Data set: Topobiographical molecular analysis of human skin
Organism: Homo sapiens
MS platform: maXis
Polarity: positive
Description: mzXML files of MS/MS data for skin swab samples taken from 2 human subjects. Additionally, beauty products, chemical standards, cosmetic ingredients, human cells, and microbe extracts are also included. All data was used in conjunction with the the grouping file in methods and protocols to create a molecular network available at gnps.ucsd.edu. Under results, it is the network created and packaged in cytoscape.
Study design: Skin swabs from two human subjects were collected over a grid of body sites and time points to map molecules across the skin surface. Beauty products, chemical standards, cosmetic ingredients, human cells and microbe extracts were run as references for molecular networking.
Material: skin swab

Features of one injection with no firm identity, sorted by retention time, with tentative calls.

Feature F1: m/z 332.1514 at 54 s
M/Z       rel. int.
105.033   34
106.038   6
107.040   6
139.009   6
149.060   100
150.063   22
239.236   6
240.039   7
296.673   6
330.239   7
Tentatively Diethylene glycol dibenzoate, O=C(OCCOCCOC(=O)c1ccccc1)c1ccccc1 (C18H18O5, [M+NH4]+). This scan alone may not settle the call.
Candidates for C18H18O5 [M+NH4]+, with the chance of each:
  Diethylene glycol dibenzoate, O=C(OCCOCCOC(=O)c1ccccc1)c1ccccc1 69%
  not listed 31%
Peak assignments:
  m/z 105.033 C7H5O+
  m/z 149.060 C9H9O2+ (C9H13NO3 lost)

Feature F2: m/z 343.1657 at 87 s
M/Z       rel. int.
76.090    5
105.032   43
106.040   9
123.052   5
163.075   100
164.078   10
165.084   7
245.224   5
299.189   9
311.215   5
Ion formula probably C19H23N2O4+. This scan alone may not settle the call.
Peak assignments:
  m/z 105.032 C7H5O+
  m/z 163.075 C10H11O2+ (C9H12N2O2 lost)

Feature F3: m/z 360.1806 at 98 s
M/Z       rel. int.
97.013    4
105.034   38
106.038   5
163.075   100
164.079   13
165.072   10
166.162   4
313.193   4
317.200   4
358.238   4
[M+NH4]+ of C20H22O5; probably Di(propylene glycol) dibenzoate, CC(COCC(C)OC(=O)c1ccccc1)OC(=O)c1ccccc1 or a near isomer.
Candidates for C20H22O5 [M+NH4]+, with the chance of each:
  Di(propylene glycol) dibenzoate, CC(COCC(C)OC(=O)c1ccccc1)OC(=O)c1ccccc1 31%
  2-(2-benzoyloxypropoxy)propyl benzoate, CC(COC(=O)c1ccccc1)OCC(C)OC(=O)c1ccccc1 14%
  2-(1-benzoyloxypropan-2-yloxy)propyl benzoate, CC(COC(=O)c1ccccc1)OC(C)COC(=O)c1ccccc1 6%
  3-(3-benzoyloxypropoxy)propyl benzoate, O=C(OCCCOCCCOC(=O)c1ccccc1)c1ccccc1 4%
  not listed 45%
Peak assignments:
  m/z 105.034 C7H5O+
  m/z 163.075 C10H11O2+ (C10H15NO3 lost)

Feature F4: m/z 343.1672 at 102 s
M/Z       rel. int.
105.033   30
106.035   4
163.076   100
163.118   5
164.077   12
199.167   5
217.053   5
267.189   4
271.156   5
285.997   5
Ion formula probably C19H23N2O4+. This scan alone may not settle the call.
Peak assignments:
  m/z 105.033 C7H5O+
  m/z 163.076 C10H11O2+ (C9H12N2O2 lost)

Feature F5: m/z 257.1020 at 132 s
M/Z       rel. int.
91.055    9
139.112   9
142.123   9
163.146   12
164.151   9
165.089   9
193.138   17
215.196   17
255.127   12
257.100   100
Ion formula probably C11H14N4NaO2+. This scan alone may not settle the call.

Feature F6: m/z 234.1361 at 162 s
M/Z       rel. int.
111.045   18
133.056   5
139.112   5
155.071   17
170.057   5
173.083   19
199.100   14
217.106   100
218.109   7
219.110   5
Tentatively Lactone G (AA-DEG), O=C1CCCCC(=O)OCCOCCO1 (C10H16O5, [M+NH4]+).
Candidates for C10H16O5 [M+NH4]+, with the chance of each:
  Lactone G (AA-DEG), O=C1CCCCC(=O)OCCOCCO1 62%
  6-(2-ethenoxyethoxy)-6-oxohexanoic acid, C=COCCOC(=O)CCCCC(=O)O 3%
  not listed 35%
Peak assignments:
  m/z 111.045 C6H7O2+ (C4H13NO3 lost)
  m/z 139.112 C9H15O+ (CH5NO4 lost)
  m/z 155.071 C8H11O3+ (C2H9NO2 lost)
  m/z 217.106 C10H17O5+ (NH3 lost)

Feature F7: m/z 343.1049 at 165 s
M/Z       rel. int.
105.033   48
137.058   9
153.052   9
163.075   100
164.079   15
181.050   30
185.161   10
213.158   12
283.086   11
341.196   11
C15H19O9+; most likely C15H20O10 as [M+H-H2O]+. No structure assigned. This scan alone may not settle the call.
Candidates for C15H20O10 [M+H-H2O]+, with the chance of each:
  COc1cc(C(=O)OCC2OC(O)C(O)C(O)C2O)cc(OC)c1O 38%
  Benzoic acid + 1O, 2MeO, O-Hex, COc1cc(C(=O)OC2OC(CO)C(O)C(O)C2O)cc(OC)c1O 7%
  COc1cc(C(=O)OC2C(O)OC(CO)C(O)C2O)cc(OC)c1O 3%
  COc1cc(C(=O)OCC(O)C(O)C(O)C(O)C=O)cc(OC)c1O (in silico) 3%
  not listed 49%
Peak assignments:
  m/z 105.033 C7H5O+
  m/z 137.058 C8H9O2+
  m/z 163.075 C10H11O2+ (C5H8O7 lost)
  m/z 181.050 C9H9O4+ (C6H10O5 lost)

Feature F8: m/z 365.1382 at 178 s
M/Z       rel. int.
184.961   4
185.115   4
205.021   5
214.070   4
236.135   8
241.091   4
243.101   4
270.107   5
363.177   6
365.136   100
Ion formula probably C20H22NaO5+. This ion alone may not settle the call.

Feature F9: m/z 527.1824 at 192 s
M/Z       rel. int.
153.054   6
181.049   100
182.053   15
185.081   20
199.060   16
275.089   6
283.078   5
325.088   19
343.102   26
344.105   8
Tentatively COc1cc(C(=O)OCC2OC(Oc3cc(OC)c(OC)c(OC)c3)C(O)C(O)C2O)cc(OC)c1O or a related isomer (C24H30O13, [M+H]+).
Candidates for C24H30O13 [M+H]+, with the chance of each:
  COc1cc(C(=O)OCC2OC(Oc3cc(OC)c(OC)c(OC)c3)C(O)C(O)C2O)cc(OC)c1O 12%
  COc1cc(OC)c(OC2OC(COC(=O)c3cc(OC)c(O)c(OC)c3)C(O)C(O)C2O)c(OC)c1 (in silico) 4%
  not listed 84%
Peak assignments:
  m/z 153.054 C8H9O3+
  m/z 181.049 C9H9O4+
  m/z 185.081 C9H13O4+
  m/z 199.060 C9H11O5+
  m/z 275.089 C15H15O5+
  m/z 283.078 C13H15O7+
  m/z 325.088 C15H17O8+
  m/z 343.102 C15H19O9+ (C9H12O4 lost)

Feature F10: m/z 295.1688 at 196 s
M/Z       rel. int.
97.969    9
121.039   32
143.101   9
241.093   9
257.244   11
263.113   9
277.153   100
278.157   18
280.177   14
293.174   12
Ion formula probably C20H23O2+. This ion alone may not settle the call. Some main peaks are unassigned, so the spectrum may be mixed.

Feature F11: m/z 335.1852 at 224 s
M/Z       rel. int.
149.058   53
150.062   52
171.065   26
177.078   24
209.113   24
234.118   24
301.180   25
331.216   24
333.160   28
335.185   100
Ion formula probably C17H28NaO5+. This ion alone may not settle the call. Some main peaks are unassigned, so the spectrum may be mixed.

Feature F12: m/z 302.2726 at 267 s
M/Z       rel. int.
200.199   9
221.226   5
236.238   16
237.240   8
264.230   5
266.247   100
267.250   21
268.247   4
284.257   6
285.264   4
Ion formula probably C17H36NO3+.
Peak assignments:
  m/z 200.199 C12H26NO+ (C5H10O2 lost)
  m/z 221.226 C16H29+ (CH7NO3 lost)
  m/z 236.238 C16H30N+ (CH6O3 lost)
  m/z 266.247 C17H32NO+ (2 H2O lost)
  m/z 284.257 C17H34NO2+ (H2O lost)

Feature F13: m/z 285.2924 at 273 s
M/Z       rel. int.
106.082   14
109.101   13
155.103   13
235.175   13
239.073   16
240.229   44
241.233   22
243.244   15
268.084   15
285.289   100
Ion formula probably C17H37N2O+. This scan alone may not settle the call. Some main peaks are unassigned, so the spectrum may be mixed.

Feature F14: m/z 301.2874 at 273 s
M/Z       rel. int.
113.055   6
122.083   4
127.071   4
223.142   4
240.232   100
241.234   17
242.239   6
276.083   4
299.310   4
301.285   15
C17H37N2O2+; most likely C17H36N2O2 as [M+H]+. No structure assigned. This scan alone may not settle the call.
Candidates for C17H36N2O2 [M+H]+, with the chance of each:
  lauramidopropyl dimethylamine oxide, CCCCCCCCCCCC(=O)NCCC[N+](C)(C)[O-] 36%
  not listed 64%
Peak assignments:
  m/z 240.232 C15H30NO+ (C2H7NO lost)
  m/z 301.285 C17H37N2O2+ (precursor)

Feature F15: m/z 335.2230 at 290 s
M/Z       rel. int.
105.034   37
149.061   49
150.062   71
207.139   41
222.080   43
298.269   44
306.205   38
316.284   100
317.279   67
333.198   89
Ion formula probably C20H31O4+. This scan alone may not settle the call. Some main peaks are unassigned, so the spectrum may be mixed.

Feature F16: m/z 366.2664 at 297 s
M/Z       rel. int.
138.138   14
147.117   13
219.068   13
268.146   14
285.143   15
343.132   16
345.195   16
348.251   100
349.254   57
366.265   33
Ion formula probably C21H36NO4+. This scan alone may not settle the call.

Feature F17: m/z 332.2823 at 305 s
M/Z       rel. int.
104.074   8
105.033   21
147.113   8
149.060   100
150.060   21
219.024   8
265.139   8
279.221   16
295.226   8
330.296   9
Ion formula probably C18H38NO4+. This scan alone may not settle the call.

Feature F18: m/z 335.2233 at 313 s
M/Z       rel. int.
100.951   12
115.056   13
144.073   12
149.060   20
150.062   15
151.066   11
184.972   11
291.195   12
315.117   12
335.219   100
Ion formula probably C20H31O4+. This scan alone may not settle the call.

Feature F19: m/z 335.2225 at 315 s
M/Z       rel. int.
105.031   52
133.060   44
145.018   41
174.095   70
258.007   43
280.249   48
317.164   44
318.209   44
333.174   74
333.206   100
Ion formula probably C20H31O4+. This scan alone may not settle the call.

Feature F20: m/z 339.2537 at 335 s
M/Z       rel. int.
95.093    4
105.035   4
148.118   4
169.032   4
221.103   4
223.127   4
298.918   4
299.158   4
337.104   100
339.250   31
Ion formula probably C18H36NaO4+. This scan alone may not settle the call. Some main peaks are unassigned, so the spectrum may be mixed.

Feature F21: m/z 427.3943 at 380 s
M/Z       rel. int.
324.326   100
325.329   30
Tentatively carboxymethyl-dimethyl-[3-(octadecanoylamino)propyl]azanium, CCCCCCCCCCCCCCCCCC(=O)NCCC[N+](C)(C)CC(=O)[O-] or a related isomer (C25H50N2O3, [M+H]+).
Candidates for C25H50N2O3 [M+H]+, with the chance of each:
  carboxymethyl-dimethyl-[3-(octadecanoylamino)propyl]azanium, CCCCCCCCCCCCCCCCCC(=O)NCCC[N+](C)(C)CC(=O)[O-] 57%
  not listed 43%
Peak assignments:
  m/z 324.326 C21H42NO+ (C4H9NO2 lost)

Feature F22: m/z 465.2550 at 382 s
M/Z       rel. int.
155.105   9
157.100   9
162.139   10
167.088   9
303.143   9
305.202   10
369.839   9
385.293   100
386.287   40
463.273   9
C20H43NaO8P+; most likely C20H43O8P as [M+Na]+. No structure assigned. This ion alone may not settle the call.
Peak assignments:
  m/z 157.100 C12H13+
  m/z 385.293 C20H42NaO5+ (HPO3 lost)

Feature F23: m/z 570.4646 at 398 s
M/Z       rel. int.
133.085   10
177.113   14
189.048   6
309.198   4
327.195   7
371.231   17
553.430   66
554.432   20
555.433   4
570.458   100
Ion formula probably C29H64NO9+.
Peak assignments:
  m/z 133.085 C6H13O3+
  m/z 553.430 C29H61O9+ (NH3 lost)
  m/z 570.458 C29H64NO9+ (precursor)

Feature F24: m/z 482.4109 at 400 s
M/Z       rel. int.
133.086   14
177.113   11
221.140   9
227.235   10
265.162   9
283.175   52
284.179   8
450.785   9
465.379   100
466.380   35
C25H56NO7+; most likely C25H52O7 as [M+NH4]+. No structure assigned.
Candidates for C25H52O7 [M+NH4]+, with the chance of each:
  CCCCCCCCCCCCCOCCOCCOCCOCCOCCOCCO 33%
  CC(C)CCCCCCCCCCOCCOCCOCCOCCOCCOCCO 15%
  not listed 52%
Peak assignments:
  m/z 227.235 C15H31O+
  m/z 265.162 C12H25O6+
  m/z 283.175 C12H27O7+ (C13H29N lost)
  m/z 465.379 C25H53O7+ (NH3 lost)

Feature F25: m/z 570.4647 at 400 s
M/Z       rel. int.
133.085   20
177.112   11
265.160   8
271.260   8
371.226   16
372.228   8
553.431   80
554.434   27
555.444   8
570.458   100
Ion formula probably C29H64NO9+.
Candidates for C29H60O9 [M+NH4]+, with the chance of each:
  CCCCCCCCCCCCCOCCOCCOCCOCCOCCOCCOCCOCCO 28%
  CC(C)CCCCCCCCCCOCCOCCOCCOCCOCCOCCOCCOCCO 4%
  not listed 68%
Peak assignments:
  m/z 133.085 C6H13O3+
  m/z 177.112 C8H17O4+
  m/z 265.160 C12H25O6+
  m/z 271.260 C17H35O2+
  m/z 371.226 C16H35O9+ (C13H29N lost)
  m/z 553.431 C29H61O9+ (NH3 lost)
  m/z 570.458 C29H64NO9+ (precursor)

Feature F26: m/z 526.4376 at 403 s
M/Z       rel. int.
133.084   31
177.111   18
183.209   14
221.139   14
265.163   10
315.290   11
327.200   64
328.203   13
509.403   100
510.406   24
C27H60NO8+; most likely C27H56O8 as [M+NH4]+. No structure assigned.
Candidates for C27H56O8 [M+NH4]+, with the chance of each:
  CCCCCCCCCCCCCOCCOCCOCCOCCOCCOCCOCCO 22%
  CC(C)CCCCCCCCCCOCCOCCOCCOCCOCCOCCOCCO 16%
  not listed 62%
Peak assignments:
  m/z 183.209 C13H27+
  m/z 265.163 C12H25O6+
  m/z 327.200 C14H31O8+ (C13H29N lost)
  m/z 509.403 C27H57O8+ (NH3 lost)

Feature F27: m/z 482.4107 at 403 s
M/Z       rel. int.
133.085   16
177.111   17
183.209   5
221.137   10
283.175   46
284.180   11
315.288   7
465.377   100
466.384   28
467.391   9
C25H56NO7+; most likely C25H52O7 as [M+NH4]+. No structure assigned.
Candidates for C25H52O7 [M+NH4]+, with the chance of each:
  CCCCCCCCCCCCCOCCOCCOCCOCCOCCOCCO 33%
  CC(C)CCCCCCCCCCOCCOCCOCCOCCOCCOCCO 15%
  not listed 52%
Peak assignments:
  m/z 183.209 C13H27+
  m/z 283.175 C12H27O7+ (C13H29N lost)
  m/z 465.377 C25H53O7+ (NH3 lost)

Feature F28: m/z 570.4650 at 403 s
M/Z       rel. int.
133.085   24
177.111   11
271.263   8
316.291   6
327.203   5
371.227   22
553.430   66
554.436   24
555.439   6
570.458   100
Ion formula probably C29H64NO9+.
Candidates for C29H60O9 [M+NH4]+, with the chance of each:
  CCCCCCCCCCCCCOCCOCCOCCOCCOCCOCCOCCOCCO 28%
  CC(C)CCCCCCCCCCOCCOCCOCCOCCOCCOCCOCCOCCO 4%
  not listed 68%
Peak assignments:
  m/z 133.085 C6H13O3+
  m/z 177.111 C8H17O4+
  m/z 271.263 C17H35O2+
  m/z 327.203 C14H31O8+
  m/z 371.227 C16H35O9+ (C13H29N lost)
  m/z 553.430 C29H61O9+ (NH3 lost)
  m/z 570.458 C29H64NO9+ (precursor)

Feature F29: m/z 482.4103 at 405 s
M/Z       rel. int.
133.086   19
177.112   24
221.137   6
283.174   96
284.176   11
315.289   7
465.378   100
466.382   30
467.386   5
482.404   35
C25H56NO7+; most likely C25H52O7 as [M+NH4]+. No structure assigned.
Candidates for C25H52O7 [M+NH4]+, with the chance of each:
  CCCCCCCCCCCCCOCCOCCOCCOCCOCCOCCO 33%
  CC(C)CCCCCCCCCCOCCOCCOCCOCCOCCOCCO 15%
  not listed 52%
Peak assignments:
  m/z 283.174 C12H27O7+ (C13H29N lost)
  m/z 465.378 C25H53O7+ (NH3 lost)
  m/z 482.404 C25H56NO7+ (precursor)

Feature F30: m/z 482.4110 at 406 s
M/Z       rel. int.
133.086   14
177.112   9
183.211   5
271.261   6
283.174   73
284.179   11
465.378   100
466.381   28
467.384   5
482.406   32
C25H56NO7+; most likely C25H52O7 as [M+NH4]+. No structure assigned. Likely class: Organooxygen compounds.
Candidates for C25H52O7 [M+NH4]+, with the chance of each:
  CCCCCCCCCCCCCOCCOCCOCCOCCOCCOCCO 33%
  CC(C)CCCCCCCCCCOCCOCCOCCOCCOCCOCCO 15%
  not listed 52%
Peak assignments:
  m/z 183.211 C13H27+
  m/z 283.174 C12H27O7+ (C13H29N lost)
  m/z 465.378 C25H53O7+ (NH3 lost)
  m/z 482.406 C25H56NO7+ (precursor)

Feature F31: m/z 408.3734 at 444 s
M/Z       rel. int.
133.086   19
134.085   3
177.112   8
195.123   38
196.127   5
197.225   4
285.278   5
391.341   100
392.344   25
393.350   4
Tentatively 2-[2-[2-(2-tetradecoxyethoxy)ethoxy]ethoxy]ethanol, CCCCCCCCCCCCCCOCCOCCOCCOCCO or a related isomer (C22H46O5, [M+NH4]+).
Candidates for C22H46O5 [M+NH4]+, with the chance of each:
  2-[2-[2-(2-tetradecoxyethoxy)ethoxy]ethoxy]ethanol, CCCCCCCCCCCCCCOCCOCCOCCOCCO 59%
  not listed 41%
Peak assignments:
  m/z 195.123 C8H19O5+
  m/z 197.225 C14H29+
  m/z 391.341 C22H47O5+ (NH3 lost)

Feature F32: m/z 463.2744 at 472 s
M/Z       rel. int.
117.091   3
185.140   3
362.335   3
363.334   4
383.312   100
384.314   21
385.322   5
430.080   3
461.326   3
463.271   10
Tentatively 2-[2-(2-pentadecoxyethoxy)ethoxy]ethyl hydrogen sulfate, CCCCCCCCCCCCCCCOCCOCCOCCOS(=O)(=O)O or a related isomer (C21H44O7S, [M+Na]+).
Candidates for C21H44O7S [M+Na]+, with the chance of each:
  2-[2-(2-pentadecoxyethoxy)ethoxy]ethyl hydrogen sulfate, CCCCCCCCCCCCCCCOCCOCCOCCOS(=O)(=O)O 52%
  not listed 48%
Peak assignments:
  m/z 383.312 C21H44NaO4+ (SO3 lost)
  m/z 463.271 C21H44NaO7S+ (precursor)

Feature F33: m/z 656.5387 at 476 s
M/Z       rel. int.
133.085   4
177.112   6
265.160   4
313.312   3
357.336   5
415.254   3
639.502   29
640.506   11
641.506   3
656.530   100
C34H74NO10+; most likely C34H70O10 as [M+NH4]+. No structure assigned.
Candidates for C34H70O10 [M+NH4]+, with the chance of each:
  CCCCCCCCCCCCCCCCOCCOCCOCCOCCOCCOCCOCCOCCOCCO 51%
  not listed 49%
Peak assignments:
  m/z 357.336 C22H45O3+
  m/z 415.254 C18H39O10+
  m/z 639.502 C34H71O10+ (NH3 lost)
  m/z 656.530 C34H74NO10+ (precursor)

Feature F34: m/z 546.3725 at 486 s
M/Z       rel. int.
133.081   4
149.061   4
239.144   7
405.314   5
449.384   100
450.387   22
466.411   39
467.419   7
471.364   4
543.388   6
Tentatively CCCCCCCCCCCCCCCOCCOCCOCCOCCOCCOS(=O)(=O)O or a related isomer (C25H52O9S, [M+NH4]+).
Candidates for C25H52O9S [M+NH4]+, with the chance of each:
  CCCCCCCCCCCCCCCOCCOCCOCCOCCOCCOS(=O)(=O)O 52%
  not listed 48%
Peak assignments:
  m/z 449.384 C25H53O6+ (H3NO3S lost)
